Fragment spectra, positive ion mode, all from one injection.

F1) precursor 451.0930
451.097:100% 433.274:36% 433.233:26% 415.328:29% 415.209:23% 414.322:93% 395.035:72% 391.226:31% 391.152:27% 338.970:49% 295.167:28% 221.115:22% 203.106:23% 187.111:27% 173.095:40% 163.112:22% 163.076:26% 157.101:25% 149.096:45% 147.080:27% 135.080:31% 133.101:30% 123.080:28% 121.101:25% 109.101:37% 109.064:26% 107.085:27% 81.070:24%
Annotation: By mass alone: 149.096 C10H13O+, 135.080 C9H11O+, 133.101 C10H13+, 123.080 C8H11O+, 121.101 C9H13+, 109.101 C8H13+, 109.064 C7H9O+, 107.085 C8H11+, 81.070 C6H9+. No confident formula. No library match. Eluted at 542 s.

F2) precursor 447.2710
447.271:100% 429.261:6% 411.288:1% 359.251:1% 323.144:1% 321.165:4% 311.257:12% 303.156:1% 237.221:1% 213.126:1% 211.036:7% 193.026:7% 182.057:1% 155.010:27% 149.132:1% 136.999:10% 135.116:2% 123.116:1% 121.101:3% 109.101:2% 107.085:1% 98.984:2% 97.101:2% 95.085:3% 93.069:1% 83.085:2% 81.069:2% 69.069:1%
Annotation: Candidate ion formulas, none certain: C24H40NaO6+, score 0.72. The first would be C24H40O6 as [M+Na]+. Under C24H40NaO6+: assigned ions: 429.261 C24H38NaO5+, 321.165 C16H26NaO5+, 311.257 C19H35O3+, 303.156 C16H24NaO4+, 237.221 C16H29O+, 149.132 C11H17+, 135.116 C10H15+, 123.116 C9H15+, 121.101 C9H13+, 109.101 C8H13+, 107.085 C8H11+, 97.101 C7H13+, 95.085 C7H11+, 83.085 C6H11+, 81.069 C6H9+, 69.069 C5H9+. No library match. Eluted at 566 s.

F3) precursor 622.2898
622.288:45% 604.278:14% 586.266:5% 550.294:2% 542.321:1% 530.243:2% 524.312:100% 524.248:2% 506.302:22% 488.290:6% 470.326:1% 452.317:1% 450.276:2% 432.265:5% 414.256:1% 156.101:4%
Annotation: Losses from the precursor: H2O to 604.278, H3PO4 to 524.312. No confident formula. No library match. Eluted at 561 s.

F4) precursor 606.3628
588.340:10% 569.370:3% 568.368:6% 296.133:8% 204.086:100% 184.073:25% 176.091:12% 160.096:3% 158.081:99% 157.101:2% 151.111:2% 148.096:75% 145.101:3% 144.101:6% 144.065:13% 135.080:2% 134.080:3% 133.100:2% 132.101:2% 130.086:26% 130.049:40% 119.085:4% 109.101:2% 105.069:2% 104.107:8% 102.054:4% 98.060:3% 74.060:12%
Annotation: Candidate ion formulas, none certain: C33H52NO9+, score 0.76. Under C33H52NO9+: fragments: 296.133 C11H22NO8+, 204.086 C8H14NO5+, 176.091 C7H14NO4+, 158.081 C7H12NO3+. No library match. Eluted at 557 s.

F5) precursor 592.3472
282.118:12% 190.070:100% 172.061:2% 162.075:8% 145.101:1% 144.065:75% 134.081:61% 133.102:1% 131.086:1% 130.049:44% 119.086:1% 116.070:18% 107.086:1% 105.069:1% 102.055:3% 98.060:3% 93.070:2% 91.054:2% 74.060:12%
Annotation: Candidate ion formulas, none certain: C32H50NO9+, score 0.85. Under C32H50NO9+: peaks explained: 282.118 C10H20NO8+, 190.070 C7H12NO5+, 162.075 C6H12NO4+. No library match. Eluted at 549 s.

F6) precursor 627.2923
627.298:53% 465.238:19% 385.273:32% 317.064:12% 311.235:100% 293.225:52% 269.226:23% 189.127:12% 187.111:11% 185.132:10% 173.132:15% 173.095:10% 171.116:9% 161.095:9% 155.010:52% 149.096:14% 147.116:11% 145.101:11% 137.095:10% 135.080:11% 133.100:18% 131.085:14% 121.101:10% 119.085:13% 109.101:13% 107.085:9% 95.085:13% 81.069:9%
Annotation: Losses from the precursor: C6H10O5 to 465.238. By mass alone: 173.132 C13H17+, 171.116 C13H15+, 149.096 C10H13O+, 147.116 C11H15+, 145.101 C11H13+, 137.095 C9H13O+, 135.080 C9H11O+, 133.100 C10H13+, 131.085 C10H11+, 121.101 C9H13+, 119.085 C9H11+, 109.101 C8H13+, 107.085 C8H11+, 95.085 C7H11+, 81.069 C6H9+. Candidate ion formulas, none certain: C31H48O11P+, score 0.33; C36H44NaO8+, score 0.09. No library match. Eluted at 559 s.

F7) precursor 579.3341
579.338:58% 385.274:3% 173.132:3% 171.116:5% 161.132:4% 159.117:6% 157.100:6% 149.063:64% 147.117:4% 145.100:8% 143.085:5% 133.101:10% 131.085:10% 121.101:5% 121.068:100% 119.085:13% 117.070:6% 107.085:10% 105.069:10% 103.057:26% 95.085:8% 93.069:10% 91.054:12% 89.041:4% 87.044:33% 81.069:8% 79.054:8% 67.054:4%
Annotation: Candidate ion formulas, none certain: C32H51O7S+, score 0.83. The first would be C32H50O7S as [M+H]+. Under C32H51O7S+: fragment formulas: 171.116 C13H15+, 159.117 C12H15+, 157.100 C12H13+, 149.063 C6H13O2S+, 145.100 C11H13+, 143.085 C11H11+, 133.101 C10H13+, 131.085 C10H11+, 121.101 C9H13+, 121.068 C5H13OS+, 119.085 C9H11+, 117.070 C9H9+, 107.085 C8H11+, 105.069 C8H9+, 103.057 C5H11S+, 95.085 C7H11+, 93.069 C7H9+, 91.054 C7H7+, 89.041 C4H9S+, 87.044 C4H7O2+, 81.069 C6H9+, 79.054 C6H7+, 67.054 C5H7+. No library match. Eluted at 545 s.

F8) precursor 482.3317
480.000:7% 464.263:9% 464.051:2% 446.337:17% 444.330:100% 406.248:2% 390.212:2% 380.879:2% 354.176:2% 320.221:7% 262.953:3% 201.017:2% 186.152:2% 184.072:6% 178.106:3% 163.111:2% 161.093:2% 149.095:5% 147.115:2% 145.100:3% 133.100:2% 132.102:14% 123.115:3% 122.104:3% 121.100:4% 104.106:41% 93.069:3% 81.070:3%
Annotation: By mass alone: 132.102 C6H14NO2+, 104.106 C5H14NO+. Often a marker: 104.106 (choline); isomers are possible. No confident formula. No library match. Eluted at 554 s.

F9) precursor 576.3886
576.388:100% [C33H54NO7+ (precursor)] 414.273:1% 413.268:1% [C26H37O4+] 386.277:4% 385.272:4% [C25H37O3+] 249.150:1% 248.148:3% [C11H22NO5+] 193.126:2% 192.122:12% [C8H18NO4+] 131.084:1% [C10H11+] 121.101:1% [C9H13+] 119.085:1% [C9H11+] 117.069:1% [C9H9+] 107.085:1% [C8H11+] 105.110:1% 104.106:6% [C5H14NO+] 95.085:1% [C7H11+] 93.069:1% [C7H9+] 91.054:1% [C7H7+] 81.069:1% [C6H9+] 79.054:1% [C6H7+] 64.046:1% 64.042:4%
Annotation: Ion formula probably C33H54NO7+. Estimated probability 0.82. Eluted at 551 s.

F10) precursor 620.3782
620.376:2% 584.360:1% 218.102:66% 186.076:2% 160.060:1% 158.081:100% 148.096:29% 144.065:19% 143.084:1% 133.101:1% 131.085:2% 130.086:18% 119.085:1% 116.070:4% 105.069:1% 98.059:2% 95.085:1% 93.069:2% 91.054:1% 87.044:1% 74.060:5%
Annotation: Candidate ion formulas, none certain: C34H54NO9+, score 0.81. Under C34H54NO9+: main product ions: 218.102 C9H16NO5+, 158.081 C7H12NO3+. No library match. Eluted at 557 s.

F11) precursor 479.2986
479.298:100% [C27H43O7+ (precursor)] 447.270:18% 443.356:4% 335.218:4% 321.203:8% 237.184:7% [C15H25O2+] 229.121:4% [C15H17O2+] 219.173:5% [C15H23O+] 205.121:7% [C13H17O2+] 201.126:5% [C14H17O+] 193.158:10% [C13H21O+] 187.112:5% [C13H15O+] 171.116:3% [C13H15+] 163.111:3% [C11H15O+] 159.116:3% [C12H15+] 151.111:8% [C10H15O+] 151.075:4% [C9H11O2+] 145.100:6% [C11H13+] 135.080:5% [C9H11O+] 133.101:3% [C10H13+] 123.116:3% [C9H15+] 121.100:4% [C9H13+] 109.101:12% [C8H13+] 109.064:4% [C7H9O+] 107.085:5% [C8H11+] 95.085:4% [C7H11+] 93.069:4% [C7H9+] 85.064:6% [C5H9O+]
Annotation: Ion formula probably C27H43O7+. Estimated probability 0.61. Eluted at 570 s.

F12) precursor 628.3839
617.910:3% 513.829:3% 455.672:3% 403.233:7% 315.183:3% 269.152:17% [C18H21O2+] 251.144:6% 249.128:4% 225.126:39% [C16H17O+] 223.112:8% 209.117:8% [C12H17O3+] 191.108:3% 177.112:15% 165.091:19% [C10H13O2+] 149.096:11% [C10H13O+] 147.080:18% [C10H11O+] 133.085:59% 131.086:7% [C10H11+] 131.070:4% [C6H11O3+] 130.086:5% 129.091:6% [C7H13O2+] 125.883:3% 121.064:28% [C8H9O+] 107.070:5% [C4H11O3+] 105.069:100% [C8H9+] 89.059:52% 87.044:8% [C4H7O2+] 63.937:3%
Annotation: Ion formula probably C36H54NO8+. A better scan would help confirm this. Estimated probability 0.75. Eluted at 584 s.

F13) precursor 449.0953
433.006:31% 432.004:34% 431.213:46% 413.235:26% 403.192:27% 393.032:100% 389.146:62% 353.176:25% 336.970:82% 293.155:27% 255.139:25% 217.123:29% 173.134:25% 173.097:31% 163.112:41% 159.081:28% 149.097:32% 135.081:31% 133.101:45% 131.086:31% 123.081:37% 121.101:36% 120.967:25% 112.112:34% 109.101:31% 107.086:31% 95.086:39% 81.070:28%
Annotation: Losses from the precursor: C4H8 to 393.032. By mass alone: 112.112 C7H14N+, 81.070 C6H9+. No confident formula. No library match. Eluted at 542 s.

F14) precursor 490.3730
490.373:100% [C26H52NO7+ (precursor)] 133.105:1% 132.101:13% [C6H14NO2+] 105.110:3% 104.107:45% [C5H14NO+] 86.096:1%
Annotation: [M+H]+ of C26H51NO7; probably LDGCC 16:0, CCCCCCCCCCCCCCCC(=O)OCC(O)COC(OCC[N+](C)(C)C)C(=O)[O-] or a near isomer. Estimated probability 0.84. Eluted at 558 s.
Chance of each structure for C26H51NO7 [M+H]+: LDGCC 16:0, CCCCCCCCCCCCCCCC(=O)OCC(O)COC(OCC[N+](C)(C)C)C(=O)[O-]: 84% | other: 16%

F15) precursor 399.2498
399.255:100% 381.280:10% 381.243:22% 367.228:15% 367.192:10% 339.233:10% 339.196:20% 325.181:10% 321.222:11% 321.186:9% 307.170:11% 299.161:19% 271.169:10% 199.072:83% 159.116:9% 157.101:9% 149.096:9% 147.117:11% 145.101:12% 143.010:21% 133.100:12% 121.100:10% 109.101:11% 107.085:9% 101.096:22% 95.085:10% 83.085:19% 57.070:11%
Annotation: Candidate ion formulas, none certain: C18H40O7P+, score 0.78; C23H36NaO4+, score 0.10. The first would be C18H39O7P as [M+H]+. Under C18H40O7P+: fragment formulas: 299.161 C12H28O6P+, 199.072 C6H16O5P+, 159.116 C12H15+, 157.101 C12H13+, 149.096 C10H13O+, 147.117 C11H15+, 145.101 C11H13+, 143.010 C2H8O5P+, 133.100 C10H13+, 121.100 C9H13+, 109.101 C8H13+, 107.085 C8H11+, 101.096 C6H13O+, 95.085 C7H11+, 83.085 C6H11+, 57.070 C4H9+. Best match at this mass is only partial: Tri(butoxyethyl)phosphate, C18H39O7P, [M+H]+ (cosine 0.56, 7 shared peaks). Eluted at 584 s.

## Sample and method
Source given for the study: environmental samples
Acquired on: LTQ Orbitrap Elite
Study design: Marine dissolved organic matter was collected from a pier over a diel cycle in 2022 and profiled by non-targeted LC-MS/MS in positive mode.
Sample metadata: setting: coastal pier, diel sampling; extract: PPL solid-phase extraction; material: seawater dissolved organic matter; method: positive mode DDA LC-MS/MS, LTQ Orbitrap Elite
Title: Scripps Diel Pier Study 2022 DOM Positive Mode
